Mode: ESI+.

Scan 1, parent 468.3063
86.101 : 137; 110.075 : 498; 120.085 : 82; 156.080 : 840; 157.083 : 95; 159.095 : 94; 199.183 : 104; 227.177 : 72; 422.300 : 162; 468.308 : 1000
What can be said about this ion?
Ion formula probably C24H42N3O6+. A better scan would help confirm this. Elutes at 4.3 min.

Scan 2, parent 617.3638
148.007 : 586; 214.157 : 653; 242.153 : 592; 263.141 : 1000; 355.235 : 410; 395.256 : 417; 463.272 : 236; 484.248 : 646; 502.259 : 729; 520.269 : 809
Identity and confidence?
Ion C31H49N6O7+, likely [M+H]+ of C31H48N6O7; structure open. A better scan would help confirm this. Elutes at 4.3 min.
Annotated peaks: 214.157 C10H20N3O2+; 242.153 C11H20N3O3+; 263.141 C14H19N2O3+; 484.248 C26H34N3O6+; 502.259 C26H36N3O7+

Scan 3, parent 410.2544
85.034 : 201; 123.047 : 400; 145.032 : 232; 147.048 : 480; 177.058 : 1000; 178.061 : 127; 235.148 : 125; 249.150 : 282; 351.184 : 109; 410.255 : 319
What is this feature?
Ion formula probably C22H36NO6+. Elutes at 4.3 min.

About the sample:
Species: Mus musculus
MS platform: impact
Extract: 50% methanol
Material: feces
Time: day 64 post-infection
Method: LC-MS C18 positive ESI, maXis Impact
Infection phase: post
Treatment: uninfected control
Latitude and longitude as deposited: 32.84 N, 117.26 W
Health: healthy
Accession: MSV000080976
